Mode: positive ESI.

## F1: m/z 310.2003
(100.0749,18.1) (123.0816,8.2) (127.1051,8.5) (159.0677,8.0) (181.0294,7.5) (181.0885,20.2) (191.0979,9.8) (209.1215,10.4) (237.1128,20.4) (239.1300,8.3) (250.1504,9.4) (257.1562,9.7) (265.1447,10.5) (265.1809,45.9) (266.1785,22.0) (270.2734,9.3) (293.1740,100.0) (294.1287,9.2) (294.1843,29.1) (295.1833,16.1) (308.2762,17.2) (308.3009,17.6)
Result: Ion formula probably C17H28NO4+. Estimated probability 0.81. RT 121 s.
Peak assignments: 100.0749 C5H10NO+ | 123.0816 C8H11O+ (C9H17NO3 lost) | 237.1128 C13H17O4+ (C4H11N lost) | 257.1562 C17H21O2+ (2 H2O + NH3 lost) | 265.1447 C15H21O4+ (C2H7N lost) | 265.1809 C16H25O3+ (CH3NO lost) | 293.1740 C17H25O4+ (NH3 lost)

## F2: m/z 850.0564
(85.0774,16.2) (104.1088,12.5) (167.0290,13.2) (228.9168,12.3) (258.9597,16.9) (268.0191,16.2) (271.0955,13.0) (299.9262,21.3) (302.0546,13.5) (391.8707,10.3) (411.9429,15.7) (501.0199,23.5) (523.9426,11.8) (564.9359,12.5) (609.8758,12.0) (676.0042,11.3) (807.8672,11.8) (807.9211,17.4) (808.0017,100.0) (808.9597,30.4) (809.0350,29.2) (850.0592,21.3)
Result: Fragments with one fitting formula: 104.1088 C5H14NO+, 85.0774 C4H9N2+. RT 87 s.

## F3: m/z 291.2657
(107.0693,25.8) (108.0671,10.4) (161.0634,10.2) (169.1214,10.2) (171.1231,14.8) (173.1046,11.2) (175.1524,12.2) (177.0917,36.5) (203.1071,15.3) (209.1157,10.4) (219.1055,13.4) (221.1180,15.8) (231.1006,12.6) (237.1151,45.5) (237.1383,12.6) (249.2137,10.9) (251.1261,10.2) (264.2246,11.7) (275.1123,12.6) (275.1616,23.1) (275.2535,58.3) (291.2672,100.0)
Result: Fragments with one fitting formula: 107.0693 C4H11O3+. RT 67 s.

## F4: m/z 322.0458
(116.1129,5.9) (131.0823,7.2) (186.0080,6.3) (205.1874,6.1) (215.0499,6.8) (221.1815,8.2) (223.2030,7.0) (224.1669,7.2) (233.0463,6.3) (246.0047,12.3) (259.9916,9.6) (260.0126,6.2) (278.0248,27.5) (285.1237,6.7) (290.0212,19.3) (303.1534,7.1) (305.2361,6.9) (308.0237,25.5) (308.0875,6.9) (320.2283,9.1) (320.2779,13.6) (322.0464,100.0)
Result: Neutral losses: CH4O to 290.0212. RT 91 s.

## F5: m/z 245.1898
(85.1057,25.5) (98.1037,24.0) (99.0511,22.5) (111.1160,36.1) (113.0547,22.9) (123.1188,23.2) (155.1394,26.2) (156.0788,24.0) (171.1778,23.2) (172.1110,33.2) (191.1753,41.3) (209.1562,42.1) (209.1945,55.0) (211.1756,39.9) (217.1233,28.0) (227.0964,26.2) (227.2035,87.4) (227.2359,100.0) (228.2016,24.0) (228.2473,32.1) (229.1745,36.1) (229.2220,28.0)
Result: Fragments with one fitting formula: 111.1160 C8H15+. RT 157 s.

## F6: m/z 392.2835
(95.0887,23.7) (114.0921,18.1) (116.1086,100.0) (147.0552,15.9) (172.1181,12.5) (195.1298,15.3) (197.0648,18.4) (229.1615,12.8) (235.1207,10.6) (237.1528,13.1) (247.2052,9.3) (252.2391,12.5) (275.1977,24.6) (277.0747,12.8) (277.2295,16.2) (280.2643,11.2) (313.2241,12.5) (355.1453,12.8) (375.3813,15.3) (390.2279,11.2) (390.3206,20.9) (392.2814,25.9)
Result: Fragments with one fitting formula: 116.1086 C6H14NO+. RT 122 s.

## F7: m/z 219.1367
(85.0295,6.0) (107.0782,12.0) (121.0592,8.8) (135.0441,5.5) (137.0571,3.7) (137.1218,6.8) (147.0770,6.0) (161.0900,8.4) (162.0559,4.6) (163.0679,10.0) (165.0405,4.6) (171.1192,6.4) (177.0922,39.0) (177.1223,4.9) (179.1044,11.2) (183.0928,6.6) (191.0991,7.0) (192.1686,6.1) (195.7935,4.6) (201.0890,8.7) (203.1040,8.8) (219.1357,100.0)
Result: Ion formula probably C12H20NaO2+. Another ion of the same compound would help confirm this. RT 154 s.

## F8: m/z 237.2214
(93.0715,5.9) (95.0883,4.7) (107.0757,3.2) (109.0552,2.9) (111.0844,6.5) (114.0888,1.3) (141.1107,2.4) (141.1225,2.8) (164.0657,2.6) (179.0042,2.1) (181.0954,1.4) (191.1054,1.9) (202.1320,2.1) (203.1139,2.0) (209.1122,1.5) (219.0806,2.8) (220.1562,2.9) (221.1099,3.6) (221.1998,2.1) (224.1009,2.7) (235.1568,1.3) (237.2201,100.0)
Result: Ion formula probably C16H29O+. This scan alone may not settle the call. RT 116 s.

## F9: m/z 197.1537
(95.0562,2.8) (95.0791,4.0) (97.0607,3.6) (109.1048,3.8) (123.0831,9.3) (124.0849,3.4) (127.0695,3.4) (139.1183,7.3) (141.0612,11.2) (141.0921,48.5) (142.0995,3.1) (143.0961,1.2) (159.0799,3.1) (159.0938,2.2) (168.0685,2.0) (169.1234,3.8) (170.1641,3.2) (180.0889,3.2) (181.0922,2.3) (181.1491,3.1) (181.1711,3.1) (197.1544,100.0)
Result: Ion formula probably C12H21O2+. This scan alone may not settle the call. Estimated probability 0.77. RT 149 s.
Peak assignments: 141.0921 C8H13O2+ (C4H8 lost) | 169.1234 C10H17O2+ (C2H4 lost) | 197.1544 C12H21O2+ (precursor)

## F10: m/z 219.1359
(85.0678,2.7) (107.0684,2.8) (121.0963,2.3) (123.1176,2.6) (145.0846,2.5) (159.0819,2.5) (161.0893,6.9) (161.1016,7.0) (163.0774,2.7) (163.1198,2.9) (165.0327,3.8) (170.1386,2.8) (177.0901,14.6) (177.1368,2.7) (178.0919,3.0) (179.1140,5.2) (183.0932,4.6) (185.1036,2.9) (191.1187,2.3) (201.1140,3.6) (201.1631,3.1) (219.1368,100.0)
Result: The ion is C12H20NaO2+. Another ion of the same compound would help confirm this. RT 120 s.

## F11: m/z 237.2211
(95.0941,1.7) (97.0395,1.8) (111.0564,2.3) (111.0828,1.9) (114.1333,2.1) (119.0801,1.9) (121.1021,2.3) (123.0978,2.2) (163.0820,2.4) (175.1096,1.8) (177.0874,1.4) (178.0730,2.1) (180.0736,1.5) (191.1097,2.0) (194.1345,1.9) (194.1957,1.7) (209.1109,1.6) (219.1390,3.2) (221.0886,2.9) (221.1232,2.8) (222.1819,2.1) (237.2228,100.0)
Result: Fragments with one fitting formula: 121.1021 C9H13+. RT 151 s.

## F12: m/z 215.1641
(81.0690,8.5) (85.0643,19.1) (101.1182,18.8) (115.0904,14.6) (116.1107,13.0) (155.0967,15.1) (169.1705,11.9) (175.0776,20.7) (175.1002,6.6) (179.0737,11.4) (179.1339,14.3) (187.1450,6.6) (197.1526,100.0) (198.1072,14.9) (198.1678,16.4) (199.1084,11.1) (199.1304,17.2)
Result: Ion formula probably C12H23O3+. Another ion of the same compound would help confirm this. RT 112 s.

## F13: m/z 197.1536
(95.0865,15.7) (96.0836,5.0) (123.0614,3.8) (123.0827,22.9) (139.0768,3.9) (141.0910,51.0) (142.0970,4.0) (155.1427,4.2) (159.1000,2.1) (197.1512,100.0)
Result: Neutral losses: C4H8 to 141.0910. Fragments with one fitting formula: 95.0865 C7H11+. RT 119 s.

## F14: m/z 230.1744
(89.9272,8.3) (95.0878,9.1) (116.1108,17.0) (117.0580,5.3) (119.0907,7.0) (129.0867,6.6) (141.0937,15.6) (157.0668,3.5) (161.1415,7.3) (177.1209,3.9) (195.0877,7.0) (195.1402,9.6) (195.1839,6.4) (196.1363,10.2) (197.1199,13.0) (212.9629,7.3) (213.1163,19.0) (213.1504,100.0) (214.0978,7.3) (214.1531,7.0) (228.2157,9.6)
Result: Ion formula probably C12H24NO3+. Estimated probability 0.75. RT 53 s.
Peak assignments: 195.1402 C12H19O2+ (H2O + NH3 lost) | 213.1504 C12H21O3+ (NH3 lost)

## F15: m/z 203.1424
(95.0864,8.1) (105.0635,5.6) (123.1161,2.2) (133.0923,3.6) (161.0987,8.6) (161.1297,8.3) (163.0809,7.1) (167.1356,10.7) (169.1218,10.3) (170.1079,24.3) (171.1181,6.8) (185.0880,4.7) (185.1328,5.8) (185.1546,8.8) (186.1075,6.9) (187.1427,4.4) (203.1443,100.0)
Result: Ion formula probably C14H19O+. The call may need more than this one scan. RT 110 s.

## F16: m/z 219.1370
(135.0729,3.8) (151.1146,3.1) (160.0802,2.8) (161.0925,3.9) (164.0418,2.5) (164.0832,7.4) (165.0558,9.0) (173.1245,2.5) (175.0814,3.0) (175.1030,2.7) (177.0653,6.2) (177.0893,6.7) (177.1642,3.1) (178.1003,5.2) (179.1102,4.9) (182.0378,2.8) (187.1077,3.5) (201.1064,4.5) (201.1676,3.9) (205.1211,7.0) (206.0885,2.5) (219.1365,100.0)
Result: Ion formula probably C14H19O2+. The call may need more than this one scan. RT 53 s.

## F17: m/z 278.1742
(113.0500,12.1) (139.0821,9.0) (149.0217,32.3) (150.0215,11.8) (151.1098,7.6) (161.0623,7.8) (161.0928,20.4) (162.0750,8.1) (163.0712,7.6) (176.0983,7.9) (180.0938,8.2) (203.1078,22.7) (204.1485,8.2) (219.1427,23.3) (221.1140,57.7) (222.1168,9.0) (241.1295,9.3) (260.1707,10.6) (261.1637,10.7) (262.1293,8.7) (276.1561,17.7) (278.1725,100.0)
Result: Ion formula probably C16H24NO3+. RT 92 s.

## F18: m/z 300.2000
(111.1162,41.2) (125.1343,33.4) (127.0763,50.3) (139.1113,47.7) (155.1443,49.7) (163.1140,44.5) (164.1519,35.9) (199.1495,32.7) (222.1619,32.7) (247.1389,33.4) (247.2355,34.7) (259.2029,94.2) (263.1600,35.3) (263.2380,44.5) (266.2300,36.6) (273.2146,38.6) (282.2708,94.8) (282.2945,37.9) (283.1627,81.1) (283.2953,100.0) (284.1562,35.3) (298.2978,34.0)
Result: Fragments with one fitting formula: 125.1343 C9H17+, 111.1162 C8H15+. RT 86 s.

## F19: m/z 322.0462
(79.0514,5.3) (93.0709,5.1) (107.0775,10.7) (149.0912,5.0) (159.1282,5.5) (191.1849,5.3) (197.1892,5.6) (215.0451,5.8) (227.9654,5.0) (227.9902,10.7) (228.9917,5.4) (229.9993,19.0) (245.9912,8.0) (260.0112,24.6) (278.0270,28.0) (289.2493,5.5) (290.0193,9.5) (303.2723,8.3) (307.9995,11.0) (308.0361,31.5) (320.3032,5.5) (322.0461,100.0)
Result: Neutral losses: CH4O to 290.0193. Fragments with one fitting formula: 93.0709 C7H9+. RT 51 s.

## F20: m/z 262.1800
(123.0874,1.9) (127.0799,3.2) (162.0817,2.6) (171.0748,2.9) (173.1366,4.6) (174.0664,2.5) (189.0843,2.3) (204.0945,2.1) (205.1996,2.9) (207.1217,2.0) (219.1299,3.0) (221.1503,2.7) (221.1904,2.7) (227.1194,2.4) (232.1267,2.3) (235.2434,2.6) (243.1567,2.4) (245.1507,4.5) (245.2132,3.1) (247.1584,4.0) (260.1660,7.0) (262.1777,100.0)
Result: Ion formula probably C16H24NO2+. RT 119 s.

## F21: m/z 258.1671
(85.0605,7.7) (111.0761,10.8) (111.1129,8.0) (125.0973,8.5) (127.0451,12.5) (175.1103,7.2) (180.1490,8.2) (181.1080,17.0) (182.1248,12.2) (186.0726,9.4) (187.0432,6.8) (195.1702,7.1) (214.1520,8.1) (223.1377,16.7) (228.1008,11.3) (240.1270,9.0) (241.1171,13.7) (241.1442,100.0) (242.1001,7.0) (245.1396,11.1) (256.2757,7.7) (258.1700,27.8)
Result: Ranked ion formulas (unconfirmed): C13H24NO4+ (32% of fragment height). RT 103 s.

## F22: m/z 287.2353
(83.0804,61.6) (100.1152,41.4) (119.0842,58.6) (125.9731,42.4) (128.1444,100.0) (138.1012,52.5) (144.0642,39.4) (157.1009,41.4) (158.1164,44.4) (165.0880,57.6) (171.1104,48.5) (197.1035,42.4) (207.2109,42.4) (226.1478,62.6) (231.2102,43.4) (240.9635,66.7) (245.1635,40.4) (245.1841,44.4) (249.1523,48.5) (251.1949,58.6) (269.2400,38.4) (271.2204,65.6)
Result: Fragments with one fitting formula: 128.1444 C8H18N+. RT 77 s.

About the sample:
Organism or sample type: Homo sapiens
Instrument: maXis
Material: skin swab
Method: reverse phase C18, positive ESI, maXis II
Clinical group: deceased
Extract: 80% methanol
Treatment: decomposition of donor body outdoors
Title: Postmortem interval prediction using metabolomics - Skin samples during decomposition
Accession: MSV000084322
